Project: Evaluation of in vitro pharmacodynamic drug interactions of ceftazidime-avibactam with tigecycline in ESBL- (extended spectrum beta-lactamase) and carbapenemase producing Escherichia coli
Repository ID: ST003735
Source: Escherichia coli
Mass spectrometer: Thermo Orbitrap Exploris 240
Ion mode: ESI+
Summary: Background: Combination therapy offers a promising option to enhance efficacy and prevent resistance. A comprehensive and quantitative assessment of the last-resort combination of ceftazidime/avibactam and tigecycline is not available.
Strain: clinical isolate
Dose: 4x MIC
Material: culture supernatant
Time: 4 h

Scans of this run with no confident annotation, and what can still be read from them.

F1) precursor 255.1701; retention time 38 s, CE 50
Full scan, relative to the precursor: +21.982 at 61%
50.054 45; 70.065 87 C4H8N+; 86.096 100 C5H12N+; 158.117 45 C8H16NO2+ (C5H7NO lost)
Best ion formula, uncertain: C13H23N2O3+. Estimated probability 0.52.
Candidates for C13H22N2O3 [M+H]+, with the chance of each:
O=C(O)C1CCC(CNC(=O)C2CCCN2)CC1: 15%
not listed: 85%

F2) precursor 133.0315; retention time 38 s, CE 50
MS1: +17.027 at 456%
44.979 29 CHS+ (C4H8O2 lost); 57.033 19 C3H5O+ (C2H4OS lost); 58.037 8; 58.995 10 C2H3S+ (C3H6O2 lost); 61.011 92 C2H5S+ (C3H4O2 lost); 74.990 11 C2H3OS+ (C3H6O lost); 85.029 11 C4H5O2+ (CH4S lost); 87.026 100 C4H7S+ (CH2O2 lost)
87.099 37; 133.032 39 C5H9O2S+ precursor
Likely formula C5H8O2S ([M+H]+, ion C5H9O2S+). Estimated probability 0.73.
Candidates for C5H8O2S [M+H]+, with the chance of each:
3-methylsulfanyloxolan-2-one, CSC1CCOC1=O: 19%
not listed: 81%

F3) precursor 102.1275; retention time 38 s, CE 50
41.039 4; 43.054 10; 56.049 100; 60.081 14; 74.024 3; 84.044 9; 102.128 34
Likely formula C6H15N ([M+H]+, ion C6H16N+). The spectrum may be mixed.

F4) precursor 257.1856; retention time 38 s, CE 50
70.065 46 C4H8N+; 77.076 4; 84.081 7 C5H10N+; 98.060 100 C5H8NO+; 98.096 97 C6H12N+; 117.109 4; 126.055 20 C6H8NO2+; 251.843 4
257.185 7 C13H25N2O3+ precursor
Best ion formula, uncertain: C13H25N2O3+. Estimated probability 0.83. The spectrum may be mixed.

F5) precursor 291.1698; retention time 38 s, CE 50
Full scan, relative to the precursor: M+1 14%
70.065 9 C4H8N+; 98.060 17 C5H8NO+; 98.096 100 C6H12N+; 145.061 5 C5H9N2O3+; 288.342 5
[M+H]+ of C16H22N2O3; a weak lead is ethyl piperidinoacetylaminobenzoate, CCOC(=O)c1ccc(NC(=O)CN2CCCCC2)cc1 or something close to it. Estimated probability 0.52.
Candidates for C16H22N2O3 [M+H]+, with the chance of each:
ethyl piperidinoacetylaminobenzoate, CCOC(=O)c1ccc(NC(=O)CN2CCCCC2)cc1: 38%
CN1CCCCC1C(=O)NC(Cc1ccccc1)C(=O)O: 5%
not listed: 57%

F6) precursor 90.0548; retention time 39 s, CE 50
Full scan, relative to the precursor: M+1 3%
44.049 100 C2H6N+ (CH2O2 lost); 90.055 5 C3H8NO2+ precursor
[M+H]+ of C3H7NO2; best candidate, uncertain: Alanine, CC(N)C(=O)O. Class: Carboxylic acids and derivatives. Estimated probability 0.51.
Candidates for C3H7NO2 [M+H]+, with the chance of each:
Alanine, CC(N)C(=O)O: 51%
Sarcosine, CNCC(=O)O: 13%
not listed: 36%

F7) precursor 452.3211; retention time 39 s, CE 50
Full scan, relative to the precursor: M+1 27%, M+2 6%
80.919 29; 83.112 30; 89.060 90 C4H9O2+; 109.917 32; 115.914 34; 155.071 100 C8H11O3+; 163.134 52 C8H19O3+; 220.943 38
413.237 28
[M+NH4]+ of C22H42O8; best candidate, uncertain: Bis[2-(2-butoxyethoxy)ethyl] hexandioate, CCCCOCCOCCOC(=O)CCCCC(=O)OCCOCCOCCCC. A better scan would help confirm this. Estimated probability 0.65.
Candidates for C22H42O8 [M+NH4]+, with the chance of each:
Bis[2-(2-butoxyethoxy)ethyl] hexandioate, CCCCOCCOCCOC(=O)CCCCC(=O)OCCOCCOCCCC: 65%
CCCCCCCCCCCC(=O)OCC(O)C1OCC(OCCO)C1OCCO: 4%
not listed: 31%

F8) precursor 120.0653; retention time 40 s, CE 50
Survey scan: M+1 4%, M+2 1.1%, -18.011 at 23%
42.034 4 C2H4N+ (C2H6O3 lost); 56.049 68 C3H6N+ (CH2O2 + H2O lost); 57.034 7 C3H5O+ (CH5NO2 lost); 74.060 75 C3H8NO+ (CH2O2 lost); 77.038 8; 91.054 15; 93.070 22; 95.049 5
102.055 16 C4H8NO2+ (H2O lost); 103.054 100
The ion is C4H10NO3+. Class: Carboxylic acids and derivatives. Estimated probability 1.00.

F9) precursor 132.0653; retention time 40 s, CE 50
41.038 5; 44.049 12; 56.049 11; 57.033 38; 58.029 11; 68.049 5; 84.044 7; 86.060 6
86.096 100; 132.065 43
The ion is C5H10NO3+. The spectrum may be mixed.

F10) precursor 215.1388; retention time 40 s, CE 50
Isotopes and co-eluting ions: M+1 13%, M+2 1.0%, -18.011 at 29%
70.065 100 C4H8N+; 132.066 5 C5H10NO3+ (C5H9N lost); 215.139 3 C10H19N2O3+ precursor
Likely H-Pro-Val-OH, CC(C)C(NC(=O)C1CCCN1)C(=O)O or a close isomer (C10H18N2O3, [M+H]+). Estimated probability 0.78.
Candidates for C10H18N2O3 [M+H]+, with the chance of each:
H-Pro-Val-OH, CC(C)C(NC(=O)C1CCCN1)C(=O)O: 78%
not listed: 22%

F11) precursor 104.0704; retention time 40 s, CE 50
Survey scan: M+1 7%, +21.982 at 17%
42.953 4; 56.049 100 C3H6N+ (CH4O2 lost); 58.065 20 C3H8N+ (CH2O2 lost); 61.011 67; 66.985 3; 87.044 8 C4H7O2+ (NH3 lost); 104.071 10 C4H10NO2+ precursor
Likely formula C4H9NO2 ([M+H]+, ion C4H10NO2+). Estimated probability 0.86.
Candidates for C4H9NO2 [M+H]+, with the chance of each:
(3-aminooxetan-3-yl)methanol, NC1(CO)COC1: 11%
not listed: 89%

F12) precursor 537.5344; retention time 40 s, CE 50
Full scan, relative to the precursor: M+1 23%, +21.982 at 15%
73.047 19; 143.059 7; 281.294 12 C18H37N2+; 282.279 100 C18H36NO+; 283.278 6; 299.057 7
Best ion formula, uncertain: C34H69N2O2+. Estimated probability 0.81.
Candidates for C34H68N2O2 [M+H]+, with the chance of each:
N-[2-(hexadecanoylamino)ethyl]hexadecanamide, CCCCCCCCCCCCCCCC(=O)NCCNC(=O)CCCCCCCCCCCCCCC: 46%
2-hexyl-N-[2-(2-hexyldecanoylamino)ethyl]decanamide, CCCCCCCCC(CCCCCC)C(=O)NCCNC(=O)C(CCCCCC)CCCCCCCC: 4%
not listed: 50%

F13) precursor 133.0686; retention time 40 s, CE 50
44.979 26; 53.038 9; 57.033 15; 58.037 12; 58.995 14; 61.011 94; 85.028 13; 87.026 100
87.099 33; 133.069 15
The ion is C5H10NO3+. The selected precursor is its M+1 isotope peak. The spectrum may be mixed.

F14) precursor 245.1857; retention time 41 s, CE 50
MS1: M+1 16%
69.070 10 C5H9+; 70.065 18 C4H8N+; 86.096 100 C5H12N+; 98.060 5 C5H8NO+; 120.081 8 C8H10N+; 125.072 4; 154.074 5; 181.097 11
[M+H]+ of C12H24N2O3; a weak lead is H-Leu-Ile-OH, CCC(C)C(NC(=O)C(N)CC(C)C)C(=O)O or something close to it. Class: Carboxylic acids and derivatives. Estimated probability 0.57.

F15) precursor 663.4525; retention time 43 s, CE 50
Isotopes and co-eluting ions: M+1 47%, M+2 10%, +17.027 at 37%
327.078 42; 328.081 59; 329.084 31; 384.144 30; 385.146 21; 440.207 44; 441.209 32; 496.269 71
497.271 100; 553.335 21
Likely formula C42H63O4P ([M+H]+, ion C42H64O4P+). Much of the strong signal is not assigned to this ion.

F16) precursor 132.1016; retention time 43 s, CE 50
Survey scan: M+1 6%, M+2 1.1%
41.038 4 C3H5+ (C3H9NO2 lost); 44.049 11 C2H6N+ (C4H8O2 lost); 56.049 12 C3H6N+ (C3H8O2 lost); 57.033 32 C3H5O+ (C3H9NO lost); 58.029 11 C2H4NO+ (C4H10O lost); 68.049 5 C4H6N+ (C2H8O2 lost); 69.070 5 C5H9+ (CH5NO2 lost); 84.044 7 C4H6NO+ (C2H8O lost)
86.060 5 C4H8NO+ (C2H6O lost); 86.096 100 C5H12N+ (CH2O2 lost)
Likely Leucine, CC(C)CC(N)C(=O)O or a close isomer (C6H13NO2, [M+H]+). Class: Carboxylic acids and derivatives. Estimated probability 0.83.
Candidates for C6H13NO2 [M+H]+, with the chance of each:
Leucine, CC(C)CC(N)C(=O)O: 83%
not listed: 17%

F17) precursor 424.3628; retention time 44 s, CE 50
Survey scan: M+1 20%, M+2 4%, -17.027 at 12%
57.070 67 C4H9+; 59.049 7 C3H7O+; 64.020 6; 71.085 39 C5H11+; 85.101 16 C6H13+; 89.060 100; 133.085 30; 309.301 6
[M+NH4]+ of C22H46O6; a weak lead is Laureth-5, CCCCCCCCCCCCOCCOCCOCCOCCOCCO or something close to it. Estimated probability 0.66.
Candidates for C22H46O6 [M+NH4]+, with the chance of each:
Laureth-5, CCCCCCCCCCCCOCCOCCOCCOCCOCCO: 66%
CCCCCC(C)CCCCCOCCOCCOCCOCCOCCO: 7%
CCCCCCCCC(C)CCOCCOCCOCCOCCOCCO: 6%
CCCCCCC(C)CCCCOCCOCCOCCOCCOCCO: 3%
not listed: 18%

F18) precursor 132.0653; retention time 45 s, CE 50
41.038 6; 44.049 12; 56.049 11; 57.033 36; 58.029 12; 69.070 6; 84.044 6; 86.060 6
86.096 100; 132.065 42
The ion is C5H10NO3+. The spectrum may be mixed.

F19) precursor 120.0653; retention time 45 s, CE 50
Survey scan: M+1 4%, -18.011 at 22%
56.049 64 C3H6N+ (CH2O2 + H2O lost); 57.033 4; 74.060 65 C3H8NO+ (CH2O2 lost); 77.038 7; 84.044 4 C4H6NO+ (2 H2O lost); 91.054 12; 93.070 18; 102.055 13 C4H8NO2+ (H2O lost)
103.054 100; 105.044 4
The ion is C4H10NO3+. Estimated probability 1.00.

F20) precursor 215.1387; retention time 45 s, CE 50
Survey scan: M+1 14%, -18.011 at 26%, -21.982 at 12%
70.065 100 C4H8N+; 132.065 5 C5H10NO3+ (C5H9N lost)
Likely H-Pro-Val-OH, CC(C)C(NC(=O)C1CCCN1)C(=O)O or a close isomer (C10H18N2O3, [M+H]+). Estimated probability 0.77.
Candidates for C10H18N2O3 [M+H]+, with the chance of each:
H-Pro-Val-OH, CC(C)C(NC(=O)C1CCCN1)C(=O)O: 77%
not listed: 23%

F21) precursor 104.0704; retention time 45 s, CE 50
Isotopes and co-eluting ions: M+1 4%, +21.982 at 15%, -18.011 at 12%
56.049 100 C3H6N+ (CH4O2 lost); 57.034 10 C3H5O+ (CH5NO lost); 58.065 18 C3H8N+ (CH2O2 lost); 61.011 79; 74.060 6 C3H8NO+ (CH2O lost); 87.044 6 C4H7O2+ (NH3 lost); 104.070 11 C4H10NO2+ precursor
Likely formula C4H9NO2 ([M+H]+, ion C4H10NO2+). Estimated probability 0.86.
Candidates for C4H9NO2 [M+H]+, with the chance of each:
(3-aminooxetan-3-yl)methanol, NC1(CO)COC1: 11%
not listed: 89%

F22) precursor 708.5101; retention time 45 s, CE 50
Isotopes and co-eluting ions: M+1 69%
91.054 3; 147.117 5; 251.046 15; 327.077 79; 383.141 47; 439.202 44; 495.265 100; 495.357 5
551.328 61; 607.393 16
Ranked ion formulas (unconfirmed): C44H71NO4P+ (84% of fragment height). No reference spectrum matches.

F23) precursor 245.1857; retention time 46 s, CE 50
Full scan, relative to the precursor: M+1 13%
67.054 6 C5H7+; 69.070 14 C5H9+; 70.065 19 C4H8N+; 79.054 6 C6H7+; 86.096 100 C5H12N+; 98.060 7 C5H8NO+; 105.070 9 C8H9+; 120.081 10 C8H10N+
147.117 7 C11H15+ (CH10N2O3 lost); 181.097 7
[M+H]+ of C12H24N2O3; a weak lead is H-Leu-Ile-OH, CCC(C)C(NC(=O)C(N)CC(C)C)C(=O)O or something close to it. Estimated probability 0.54.

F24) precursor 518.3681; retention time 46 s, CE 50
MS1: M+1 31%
68.037 36; 73.047 45; 159.065 100 C7H11O4+; 381.299 46 C23H41O4+; 406.095 40
Best ion formula, uncertain: C27H52NO8+. Estimated probability 0.51.
Candidates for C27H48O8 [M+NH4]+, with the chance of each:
2,3-diacetyloxypropyl 9-acetyloxyoctadecanoate, CCCCCCCCCC(CCCCCCCC(=O)OCC(COC(C)=O)OC(C)=O)OC(C)=O: 15%
1,3-diacetyloxypropan-2-yl 10-acetyloxyoctadecanoate, CCCCCCCCC(CCCCCCCCC(=O)OC(COC(C)=O)COC(C)=O)OC(C)=O: 4%
2,3-diacetyloxypropyl 10-acetyloxyoctadecanoate, CCCCCCCCC(CCCCCCCCC(=O)OCC(COC(C)=O)OC(C)=O)OC(C)=O: 3%
1,3-diacetyloxypropan-2-yl 9-acetyloxyoctadecanoate, CCCCCCCCCC(CCCCCCCC(=O)OC(COC(C)=O)COC(C)=O)OC(C)=O: 3%
not listed: 75%

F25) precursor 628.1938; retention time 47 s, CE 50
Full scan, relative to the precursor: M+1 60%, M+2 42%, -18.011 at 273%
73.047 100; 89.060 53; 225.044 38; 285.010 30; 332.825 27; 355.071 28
Likely siloxane background ion. Estimated probability 0.95.

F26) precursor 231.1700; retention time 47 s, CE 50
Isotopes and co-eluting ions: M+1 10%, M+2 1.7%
55.054 16 C4H7+; 69.070 10 C5H9+; 70.065 5 C4H8N+; 72.081 100 C4H10N+; 86.096 88 C5H12N+
[M+H]+ of C11H22N2O3; a weak lead is ValylIsoleucine, CCC(C)C(NC(=O)C(N)C(C)C)C(=O)O or something close to it. Class: Carboxylic acids and derivatives. Estimated probability 0.55.

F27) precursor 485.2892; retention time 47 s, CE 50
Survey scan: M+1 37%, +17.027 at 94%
91.054 67 C7H7+ benzyl/tropylium; 104.062 5; 105.070 14 C8H9+; 133.101 100 C10H13+
Likely CCCc1ccc(C2OC(C(O)CO)C3OC(c4ccc(CCC)cc4)OC(CCC)C3O2)cc1 (C29H40O6, [M+H]+). Estimated probability 0.87.
Candidates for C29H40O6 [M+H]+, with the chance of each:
CCCc1ccc(C2OC(C(O)CO)C3OC(c4ccc(CCC)cc4)OC(CCC)C3O2)cc1: 87%
not listed: 13%

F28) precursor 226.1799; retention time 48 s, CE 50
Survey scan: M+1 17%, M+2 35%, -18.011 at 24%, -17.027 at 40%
55.054 60 C4H7+; 67.054 38 C5H7+; 69.070 51 C5H9+; 70.065 71 C4H8N+; 81.070 49 C6H9+; 83.086 41 C6H11+; 84.081 36 C5H10N+; 95.086 45 C7H11+
125.071 66; 209.128 100
Best ion formula, uncertain: C13H24NO2+. Estimated probability 0.65.

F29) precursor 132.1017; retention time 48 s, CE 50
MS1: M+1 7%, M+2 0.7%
41.039 7 C3H5+ (C3H9NO2 lost); 44.049 12 C2H6N+ (C4H8O2 lost); 56.049 10 C3H6N+ (C3H8O2 lost); 57.033 34 C3H5O+ (C3H9NO lost); 58.029 11 C2H4NO+ (C4H10O lost); 68.050 5 C4H6N+ (C2H8O2 lost); 69.070 5 C5H9+ (CH5NO2 lost); 84.044 6 C4H6NO+ (C2H8O lost)
86.060 6 C4H8NO+ (C2H6O lost); 86.096 100 C5H12N+ (CH2O2 lost)
Likely Leucine, CC(C)CC(N)C(=O)O or a close isomer (C6H13NO2, [M+H]+). Estimated probability 0.83.
Candidates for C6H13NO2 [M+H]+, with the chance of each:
Leucine, CC(C)CC(N)C(=O)O: 83%
not listed: 17%

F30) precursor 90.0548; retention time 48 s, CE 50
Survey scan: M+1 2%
44.049 100 C2H6N+ (CH2O2 lost); 90.055 6 C3H8NO2+ precursor
Likely formula C3H7NO2 ([M+H]+, ion C3H8NO2+). A better scan would help confirm this. Estimated probability 0.71.
Candidates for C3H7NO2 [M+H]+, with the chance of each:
Alanine, CC(N)C(=O)O: 31%
Sarcosine, CNCC(=O)O: 3%
beta-Alanine, NCCC(=O)O: 3%
not listed: 63%
